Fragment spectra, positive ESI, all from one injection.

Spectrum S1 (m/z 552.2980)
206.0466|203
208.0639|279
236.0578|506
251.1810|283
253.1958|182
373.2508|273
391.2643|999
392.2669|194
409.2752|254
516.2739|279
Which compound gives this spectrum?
Best ion formula, uncertain: C29H46NO7S+. Eluted at 5.1 min.
Peaks: 208.0639 C7H14NO4S+; 236.0578 C8H14NO5S+; 373.2508 C27H33O+; 391.2643 C24H39O2S+; 409.2752 C24H41O3S+

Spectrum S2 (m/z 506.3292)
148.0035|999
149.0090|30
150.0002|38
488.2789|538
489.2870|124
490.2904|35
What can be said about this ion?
Likely formula C29H51NO6S ([M+H-2H2O]+, ion C29H48NO4S+). A better scan would help confirm this. Eluted at 5.2 min.
Candidates for C29H51NO6S [M+H-2H2O]+, with the chance of each: 0.44 3alpha,7alpha-dihydroxy-5beta-cholestan-26-oyl taurine, CC(CCCC(C)C1CCC2C3C(O)CC4CC(O)CCC4(C)C3CCC12C)C(=O)NCCS(=O)(=O)O; 0.56 not listed

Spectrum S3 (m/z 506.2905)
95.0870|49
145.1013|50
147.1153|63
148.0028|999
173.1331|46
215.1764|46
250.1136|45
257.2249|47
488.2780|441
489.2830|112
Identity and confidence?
Tentatively Taurolithocholic acid, CC(CCC(=O)NCCS(=O)(=O)O)C1CCC2C3CCC4CC(O)CCC4(C)C3CCC12C or a related isomer (C26H45NO5S, [M+Na]+). Eluted at 5.2 min.
Peaks: 145.1013 C11H13+; 257.2249 C19H29+; 488.2780 C26H43NNaO4S+
Candidates for C26H45NO5S [M+Na]+, with the chance of each: 0.14 CC(CCC(=O)NCCS(=O)(=O)O)C1CCC2C3C(O)CC4CCCCC4(C)C3CCC12C; 0.03 Taurolithocholic acid, CC(CCC(=O)NCCS(=O)(=O)O)C1CCC2C3CCC4CC(O)CCC4(C)C3CCC12C; 0.83 not listed

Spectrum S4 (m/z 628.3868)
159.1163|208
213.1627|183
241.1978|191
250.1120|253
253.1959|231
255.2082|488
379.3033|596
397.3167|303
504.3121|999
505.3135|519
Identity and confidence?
Best ion formula, uncertain: C33H58NO8S+. Eluted at 5.2 min.
Peaks: 159.1163 C12H15+; 213.1627 C16H21+; 241.1978 C15H29S+; 505.3135 C29H45O7+

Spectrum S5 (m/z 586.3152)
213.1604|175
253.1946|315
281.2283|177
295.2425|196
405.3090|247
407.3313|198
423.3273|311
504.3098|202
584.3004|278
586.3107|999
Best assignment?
Candidate ion formulas, none certain: C28H48N3O8S+, score 0.32. Eluted at 5.2 min.

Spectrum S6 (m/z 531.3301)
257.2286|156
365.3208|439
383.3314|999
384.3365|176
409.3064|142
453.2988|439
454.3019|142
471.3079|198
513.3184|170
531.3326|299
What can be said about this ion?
Best ion formula, uncertain: C31H47O7+. Eluted at 5.2 min.
Peaks: 365.3208 C27H41+; 383.3314 C27H43O+; 453.2988 C29H41O4+; 471.3079 C29H43O5+; 513.3184 C31H45O6+; 531.3326 C31H47O7+ (precursor)

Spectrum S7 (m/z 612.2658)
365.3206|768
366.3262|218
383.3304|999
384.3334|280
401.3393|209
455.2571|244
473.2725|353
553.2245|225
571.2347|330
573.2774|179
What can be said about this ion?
No annotation. Eluted at 5.3 min.

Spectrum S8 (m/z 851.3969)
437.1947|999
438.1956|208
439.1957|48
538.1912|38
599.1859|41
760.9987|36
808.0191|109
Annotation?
Best ion formula, uncertain: C48H60NaO12+. Eluted at 5.4 min.
Peaks: 437.1947 C26H29O6+; 439.1957 C22H31O9+; 599.1859 C32H32NaO10+

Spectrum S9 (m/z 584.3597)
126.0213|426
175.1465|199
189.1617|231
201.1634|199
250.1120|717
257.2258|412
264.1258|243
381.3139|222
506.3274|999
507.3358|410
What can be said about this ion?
Likely formula C31H53NO7S ([M+H]+, ion C31H54NO7S+). Eluted at 5.4 min.
Peaks: 126.0213 C2H8NO3S+; 201.1634 C15H21+; 257.2258 C19H29+; 264.1258 C11H22NO4S+; 381.3139 C27H41O+; 506.3274 C29H48NO4S+

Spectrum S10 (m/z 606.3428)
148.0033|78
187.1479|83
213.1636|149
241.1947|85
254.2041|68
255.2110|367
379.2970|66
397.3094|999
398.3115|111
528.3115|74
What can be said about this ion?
Likely formula C31H53NO7S ([M+Na]+, ion C31H53NNaO7S+). This ion alone may not settle the call. Eluted at 5.4 min.
Peaks: 187.1479 C14H19+; 213.1636 C16H21+; 241.1947 C18H25+; 255.2110 C19H27+; 379.2970 C25H40NaO+

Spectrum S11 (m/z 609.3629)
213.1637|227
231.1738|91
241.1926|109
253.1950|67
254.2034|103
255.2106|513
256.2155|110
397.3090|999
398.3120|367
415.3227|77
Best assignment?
Likely formula C33H52O10 ([M+H]+, ion C33H53O10+). Eluted at 5.5 min.
Peaks: 213.1637 C16H21+; 231.1738 C16H23O+; 253.1950 C19H25+; 255.2106 C19H27+; 397.3090 C27H41O2+

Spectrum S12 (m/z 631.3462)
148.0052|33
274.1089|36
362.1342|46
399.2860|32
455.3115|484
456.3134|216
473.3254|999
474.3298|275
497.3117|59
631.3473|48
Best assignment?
Likely formula C33H52O10 ([M+Na]+, ion C33H52NaO10+). This ion alone may not settle the call. Eluted at 5.5 min.
Peaks: 455.3115 C27H44NaO4+; 473.3254 C29H45O5+; 497.3117 C27H45O8+; 631.3473 C33H52NaO10+ (precursor)

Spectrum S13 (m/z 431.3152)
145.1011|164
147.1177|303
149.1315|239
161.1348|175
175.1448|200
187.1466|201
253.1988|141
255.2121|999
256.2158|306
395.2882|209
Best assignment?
The ion is C27H43O4+. A better scan would help confirm this. Eluted at 5.5 min.

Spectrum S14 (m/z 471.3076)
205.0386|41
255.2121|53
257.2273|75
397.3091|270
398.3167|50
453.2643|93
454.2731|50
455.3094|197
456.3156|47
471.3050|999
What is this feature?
Best ion formula, uncertain: C27H44NaO5+. Eluted at 5.6 min.

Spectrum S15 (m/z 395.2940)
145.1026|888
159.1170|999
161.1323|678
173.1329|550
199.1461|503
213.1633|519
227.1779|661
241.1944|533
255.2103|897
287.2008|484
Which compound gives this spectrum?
Best ion formula, uncertain: C27H39O2+. Eluted at 5.6 min.
Peaks: 159.1170 C12H15+; 161.1323 C12H17+; 173.1329 C13H17+; 213.1633 C16H21+; 227.1779 C17H23+; 241.1944 C18H25+; 255.2103 C19H27+; 287.2008 C19H27O2+
Candidates for C27H40O3 [M+H-H2O]+, with the chance of each: 0.10 Calcipotriol, C=C1C(=CC=C2CCCC3(C)C2CCC3C(C)C=CC(O)C2CC2)CC(O)CC1O; 0.90 not listed

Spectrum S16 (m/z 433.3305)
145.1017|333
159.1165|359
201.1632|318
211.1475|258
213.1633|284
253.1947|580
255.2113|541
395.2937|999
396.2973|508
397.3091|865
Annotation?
The ion is C27H45O4+. Eluted at 5.6 min.

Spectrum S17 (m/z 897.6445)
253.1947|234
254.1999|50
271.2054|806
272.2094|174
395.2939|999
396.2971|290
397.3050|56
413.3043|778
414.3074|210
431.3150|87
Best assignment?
Best ion formula, uncertain: C54H89O10+. Eluted at 5.6 min.
Peaks: 253.1947 C19H25+; 271.2054 C19H27O+; 395.2939 C27H39O2+; 413.3043 C27H41O3+; 431.3150 C27H43O4+
Candidates for C27H44O5 [2M+H]+, with the chance of each: 0.08 CC1CCC(C(C)C2CCC3C4C(O)CC5CC(O)CCC5(C)C4CC(O)C23C)OC1=O; 0.07 CC(=CCCC(C)C1CCC2C3C(O)CC4CC(O)CCC4(C)C3CC(O)C12C)C(=O)O; 0.85 not listed

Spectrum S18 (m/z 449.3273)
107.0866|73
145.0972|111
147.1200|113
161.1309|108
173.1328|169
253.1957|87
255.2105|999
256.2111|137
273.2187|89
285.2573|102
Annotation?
Low-mass fragments fit 173.1328 C13H17+, 145.0972 C6H13N2O2+. Eluted at 5.8 min.

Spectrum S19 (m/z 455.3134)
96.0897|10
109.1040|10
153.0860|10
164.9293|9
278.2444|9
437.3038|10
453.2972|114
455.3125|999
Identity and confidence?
Best ion formula, uncertain: C27H44NaO4+. Eluted at 6.2 min.

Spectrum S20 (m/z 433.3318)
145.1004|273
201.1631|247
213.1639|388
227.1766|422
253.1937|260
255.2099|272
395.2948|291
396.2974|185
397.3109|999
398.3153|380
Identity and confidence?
The ion is C27H45O4+. Eluted at 6.2 min.

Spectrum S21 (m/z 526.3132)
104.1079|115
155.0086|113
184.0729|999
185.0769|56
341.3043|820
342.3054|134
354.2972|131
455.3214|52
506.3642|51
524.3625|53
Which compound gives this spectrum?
Tentatively the lipid LPS 18:0 (C24H48NO9P, [M+H]+). Eluted at 6.3 min.
Peaks: 184.0729 C5H15NO4P+; 341.3043 C21H41O3+

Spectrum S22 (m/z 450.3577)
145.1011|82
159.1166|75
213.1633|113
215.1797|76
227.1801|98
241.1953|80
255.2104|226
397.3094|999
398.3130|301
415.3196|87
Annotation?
Likely formula C27H44O4 ([M+NH4]+, ion C27H48NO4+). Eluted at 6.4 min.
Peaks: 145.1011 C11H13+; 159.1166 C12H15+; 213.1633 C16H21+; 215.1797 C16H23+; 241.1953 C18H25+; 397.3094 C27H41O2+; 415.3196 C27H43O3+
Candidates for C27H44O4 [M+NH4]+, with the chance of each: 0.17 3beta,7alpha-Dihydroxy-5-cholestenoate, CC(CCCC(C)C1CCC2C3C(O)C=C4CC(O)CCC4(C)C3CCC12C)C(=O)O; 0.03 CC(CCCC(C)C1CCC2C3=CCC4CC(O)CCC4(C)C3CC(O)C21C)C(=O)O (in silico); 0.80 not listed

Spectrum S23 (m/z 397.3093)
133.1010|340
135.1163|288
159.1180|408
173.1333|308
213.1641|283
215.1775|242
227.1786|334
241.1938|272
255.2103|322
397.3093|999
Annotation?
The ion is C27H41O2+. Class: Steroids and steroid derivatives. Eluted at 6.4 min.
Peaks: 133.1010 C10H13+; 135.1163 C10H15+; 213.1641 C16H21+; 227.1786 C17H23+; 241.1938 C18H25+; 255.2103 C19H27+; 397.3093 C27H41O2+ (precursor)

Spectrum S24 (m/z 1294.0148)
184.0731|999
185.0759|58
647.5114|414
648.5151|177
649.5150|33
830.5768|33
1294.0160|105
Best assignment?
Probably SM 30:1;O2, C35H71N2O6P, as [2M+H]+. This ion alone may not settle the call. Eluted at 7.3 min.
Peaks: 184.0731 C5H15NO4P+; 1294.0160 C70H143N4O12P2+ (precursor)

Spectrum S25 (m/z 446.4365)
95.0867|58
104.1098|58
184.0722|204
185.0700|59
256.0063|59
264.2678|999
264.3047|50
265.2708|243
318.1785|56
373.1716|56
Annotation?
Best ion formula, uncertain: C30H56NO+. Eluted at 7.4 min.
Peaks: 264.2678 C18H34N+

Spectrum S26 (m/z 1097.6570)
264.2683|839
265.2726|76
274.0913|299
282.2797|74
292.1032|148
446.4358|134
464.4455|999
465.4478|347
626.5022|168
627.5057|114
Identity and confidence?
Tentatively GM3 d18:1/12:0, CCCCCCCCCCCCCC=CC(O)C(COC1OC(CO)C(OC2OC(CO)C(O)C(OC3(C(=O)O)CC(O)C(NC(C)=O)C(C(O)C(O)CO)O3)C2O)C(O)C1O)NC(=O)CCCCCCCCCCC or a related isomer (C53H96N2O21, [M+H]+). Eluted at 7.5 min.
Peaks: 264.2683 C18H34N+; 274.0913 C11H16NO7+; 446.4358 C30H56NO+; 464.4455 C30H58NO2+; 626.5022 C39H66N2O4+•
Candidates for C53H96N2O21 [M+H]+, with the chance of each: 0.40 GM3 d18:1/12:0, CCCCCCCCCCCCCC=CC(O)C(COC1OC(CO)C(OC2OC(CO)C(O)C(OC3(C(=O)O)CC(O)C(NC(C)=O)C(C(O)C(O)CO)O3)C2O)C(O)C1O)NC(=O)CCCCCCCCCCC; 0.60 not listed

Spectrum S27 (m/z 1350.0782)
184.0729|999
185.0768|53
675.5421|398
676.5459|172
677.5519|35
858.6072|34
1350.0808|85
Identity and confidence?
Best ion formula, uncertain: C74H151N4O12P2+. Eluted at 7.9 min.
Peaks: 184.0729 C5H15NO4P+; 1350.0808 C74H151N4O12P2+ (precursor)

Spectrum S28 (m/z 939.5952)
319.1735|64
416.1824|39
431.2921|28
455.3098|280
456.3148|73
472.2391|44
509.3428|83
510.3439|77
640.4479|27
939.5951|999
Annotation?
Best ion formula, uncertain: C56H84NaO10+. This ion alone may not settle the call. Eluted at 8.6 min.

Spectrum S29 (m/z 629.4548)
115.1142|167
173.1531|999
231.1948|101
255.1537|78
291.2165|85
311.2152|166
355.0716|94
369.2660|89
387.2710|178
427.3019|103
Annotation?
Low-mass fragments fit 173.1531 C10H21O2+. Eluted at 8.7 min.

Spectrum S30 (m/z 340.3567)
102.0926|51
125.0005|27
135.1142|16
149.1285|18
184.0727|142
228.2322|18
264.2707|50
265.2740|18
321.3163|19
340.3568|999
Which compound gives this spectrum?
No confident match or formula. Eluted at 8.8 min.

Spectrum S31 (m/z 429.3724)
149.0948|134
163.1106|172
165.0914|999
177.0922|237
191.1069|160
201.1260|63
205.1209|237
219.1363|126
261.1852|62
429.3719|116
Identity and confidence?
Likely formula C29H48O2 ([M+H]+, ion C29H49O2+). Eluted at 8.8 min.
Peaks: 149.0948 C10H13O+; 163.1106 C11H15O+; 165.0914 C10H13O2+; 191.1069 C12H15O2+; 201.1260 C14H17O+; 205.1209 C13H17O2+; 261.1852 C17H25O2+; 429.3719 C29H49O2+ (precursor)
Candidates for C29H48O2 [M+H]+, with the chance of each: 0.30 C=C(C)CCCC(C)CCCC(C)CCCC1(C)CCc2c(C)c(O)c(C)c(C)c2O1; 0.03 C=C(C)C(CCC(C)CCCC(C)C)CCC1(C)CCc2c(C)c(O)c(C)c(C)c2O1; 0.67 not listed

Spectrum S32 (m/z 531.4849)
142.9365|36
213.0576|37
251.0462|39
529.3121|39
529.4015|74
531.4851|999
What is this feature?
The ion is C32H64N2NaO2+. This ion alone may not settle the call. Eluted at 9.2 min.

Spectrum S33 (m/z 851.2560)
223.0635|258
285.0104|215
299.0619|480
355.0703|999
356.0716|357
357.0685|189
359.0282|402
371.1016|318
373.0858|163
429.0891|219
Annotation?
Reads as siloxane background ion. Eluted at 9.3 min.

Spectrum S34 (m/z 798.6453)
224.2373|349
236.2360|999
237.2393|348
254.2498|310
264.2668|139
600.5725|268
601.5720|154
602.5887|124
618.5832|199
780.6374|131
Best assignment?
Tentatively the lipid HexCer 40:2;O3 (C46H87NO9, [M+H]+). Eluted at 9.3 min.

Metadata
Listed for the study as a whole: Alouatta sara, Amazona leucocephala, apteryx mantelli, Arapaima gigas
Mass spectrometer: maXis
Extract: methanol (100%)
Method: positive ESI, C18, maXis qTOF
Order: testudines
Material: gall bladder
Title: BileAcid - AnimalExtracts 88 positive
MassIVE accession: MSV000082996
